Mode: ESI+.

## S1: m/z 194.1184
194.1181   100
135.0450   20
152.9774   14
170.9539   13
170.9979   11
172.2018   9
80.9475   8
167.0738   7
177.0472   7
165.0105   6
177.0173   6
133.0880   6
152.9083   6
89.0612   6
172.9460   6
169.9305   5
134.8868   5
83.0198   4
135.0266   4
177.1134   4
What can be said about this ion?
Ion formula probably C11H16NO2+. A better scan would help confirm this. Eluted at 4.6 min.

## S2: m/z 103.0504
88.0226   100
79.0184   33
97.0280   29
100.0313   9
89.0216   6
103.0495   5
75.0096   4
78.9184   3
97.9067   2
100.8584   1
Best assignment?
Ion formula probably C3H7N2O2+. Much of the strong signal is not assigned to this ion. Eluted at 4.8 min.

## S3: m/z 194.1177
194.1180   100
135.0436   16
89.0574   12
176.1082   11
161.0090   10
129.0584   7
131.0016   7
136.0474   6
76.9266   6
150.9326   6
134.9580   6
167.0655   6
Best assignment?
The ion is C11H16NO2+. Eluted at 5.1 min.

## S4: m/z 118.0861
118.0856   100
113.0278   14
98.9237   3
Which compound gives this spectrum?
Ion formula probably C5H12NO2+. Eluted at 5.1 min.

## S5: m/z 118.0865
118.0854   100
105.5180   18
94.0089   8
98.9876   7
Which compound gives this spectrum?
The ion is C5H12NO2+. Eluted at 5.1 min.

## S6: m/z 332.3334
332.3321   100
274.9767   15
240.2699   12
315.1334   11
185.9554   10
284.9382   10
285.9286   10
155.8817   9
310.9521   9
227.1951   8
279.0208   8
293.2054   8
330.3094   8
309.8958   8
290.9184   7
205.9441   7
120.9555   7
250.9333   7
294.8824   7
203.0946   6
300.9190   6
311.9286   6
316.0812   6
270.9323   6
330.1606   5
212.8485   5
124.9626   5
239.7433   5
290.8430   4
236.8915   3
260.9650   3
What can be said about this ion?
Ion formula probably C23H42N+. A better scan would help confirm this. Eluted at 5.2 min.

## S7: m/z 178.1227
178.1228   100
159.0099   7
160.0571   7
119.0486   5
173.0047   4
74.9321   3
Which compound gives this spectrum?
Ion formula probably C11H16NO+. Eluted at 5.4 min.

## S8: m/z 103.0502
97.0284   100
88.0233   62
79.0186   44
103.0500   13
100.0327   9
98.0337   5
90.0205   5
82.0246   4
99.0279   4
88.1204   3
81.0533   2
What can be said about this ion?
Ion formula probably C3H7N2O2+. Much of the strong signal is not assigned to this ion. Eluted at 5.4 min.

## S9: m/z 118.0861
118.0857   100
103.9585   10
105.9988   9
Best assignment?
Ion formula probably C5H12NO2+. A better scan would help confirm this. Eluted at 5.6 min.

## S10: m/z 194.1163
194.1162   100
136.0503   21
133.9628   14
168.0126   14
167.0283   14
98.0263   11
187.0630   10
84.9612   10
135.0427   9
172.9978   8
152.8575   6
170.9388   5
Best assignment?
Ion formula probably C11H16NO2+. A better scan would help confirm this. Eluted at 5.6 min.

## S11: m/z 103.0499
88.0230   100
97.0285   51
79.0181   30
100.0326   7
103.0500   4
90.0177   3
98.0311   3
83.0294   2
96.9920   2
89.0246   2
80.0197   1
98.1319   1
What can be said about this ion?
Ion formula probably C3H7N2O2+. A better scan would help confirm this. Much of the strong signal is not assigned to this ion. Eluted at 5.8 min.

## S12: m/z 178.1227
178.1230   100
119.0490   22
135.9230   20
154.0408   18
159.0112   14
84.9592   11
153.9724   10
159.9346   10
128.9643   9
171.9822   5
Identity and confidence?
Ion formula probably C11H16NO+. Eluted at 5.9 min.

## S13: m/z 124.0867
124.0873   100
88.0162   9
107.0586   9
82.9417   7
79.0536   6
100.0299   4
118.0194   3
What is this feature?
Ion C6H10N3+, likely [M+H]+ of C6H9N3; structure open. Eluted at 5.9 min.

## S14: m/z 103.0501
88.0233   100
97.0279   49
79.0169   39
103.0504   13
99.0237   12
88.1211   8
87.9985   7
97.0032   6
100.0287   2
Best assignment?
Ion formula probably C3H7N2O2+. A better scan would help confirm this. Much of the strong signal is not assigned to this ion. Eluted at 6.2 min.

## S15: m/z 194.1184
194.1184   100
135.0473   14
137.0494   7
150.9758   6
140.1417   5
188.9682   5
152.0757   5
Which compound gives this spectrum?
The ion is C11H16NO2+. A better scan would help confirm this. Eluted at 6.2 min.

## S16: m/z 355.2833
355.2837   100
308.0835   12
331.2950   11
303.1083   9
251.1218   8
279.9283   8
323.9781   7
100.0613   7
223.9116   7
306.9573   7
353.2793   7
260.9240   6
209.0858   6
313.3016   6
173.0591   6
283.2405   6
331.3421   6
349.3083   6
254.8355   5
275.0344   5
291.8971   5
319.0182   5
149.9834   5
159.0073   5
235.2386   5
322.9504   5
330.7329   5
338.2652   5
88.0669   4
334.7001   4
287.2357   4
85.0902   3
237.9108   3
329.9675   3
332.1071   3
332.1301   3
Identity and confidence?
The ion is C21H39O4+. A better scan would help confirm this. Eluted at 6.3 min.

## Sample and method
Mass spectrometer: maXis
Run type: pooled QC
Project: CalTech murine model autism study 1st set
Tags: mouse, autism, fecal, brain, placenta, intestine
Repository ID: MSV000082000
